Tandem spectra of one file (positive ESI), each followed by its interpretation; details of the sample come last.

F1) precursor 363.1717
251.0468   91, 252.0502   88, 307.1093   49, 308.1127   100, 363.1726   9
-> C20H28O4P+; most likely C20H27O4P as [M+H]+. No structure assigned. Much of the strong signal is not assigned to this ion. Elutes at 176 s.

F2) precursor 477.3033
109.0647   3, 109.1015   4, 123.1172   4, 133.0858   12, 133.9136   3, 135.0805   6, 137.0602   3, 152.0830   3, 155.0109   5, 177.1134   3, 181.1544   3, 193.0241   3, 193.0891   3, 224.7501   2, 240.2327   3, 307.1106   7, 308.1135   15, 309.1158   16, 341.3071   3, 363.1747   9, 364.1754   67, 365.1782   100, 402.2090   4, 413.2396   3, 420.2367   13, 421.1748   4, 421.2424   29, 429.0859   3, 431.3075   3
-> Ion formula probably C28H44O4P+. What was isolated is the M+2 isotope of that ion. Elutes at 175 s.

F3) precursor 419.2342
291.1244   11, 363.2929   27, 364.2145   100 = C21H33O3P+•, 364.8514   4, 402.3454   3, 403.3379   3, 411.4623   6
-> C24H36O4P+; most likely C24H35O4P as [M+H]+. No structure assigned. A better scan would help confirm this. Elutes at 177 s.
Chance of each structure for C24H35O4P [M+H]+: CC(C)(C)c1ccc(OP(=O)(O)Oc2ccccc2C(C)(C)C)c(C(C)(C)C)c1 0.20 | CC(C)(C)c1ccc(OP(=O)(O)Oc2ccc(C(C)(C)C)cc2C(C)(C)C)cc1 (in silico) 0.05 | something else 0.75

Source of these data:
Organism: Homo sapiens
Mass spectrometer: LTQ Orbitrap Velos
Study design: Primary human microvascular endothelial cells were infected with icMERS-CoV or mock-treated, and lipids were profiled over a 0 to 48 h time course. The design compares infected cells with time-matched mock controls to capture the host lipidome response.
This injection: method: lipidomics, positive mode, HSS T3 column, LTQ Orbitrap Velos; time: 48 h; treatment: mock infection; material: primary human microvascular endothelial cells; extract: MPLEx chloroform phase (lipids)
Title: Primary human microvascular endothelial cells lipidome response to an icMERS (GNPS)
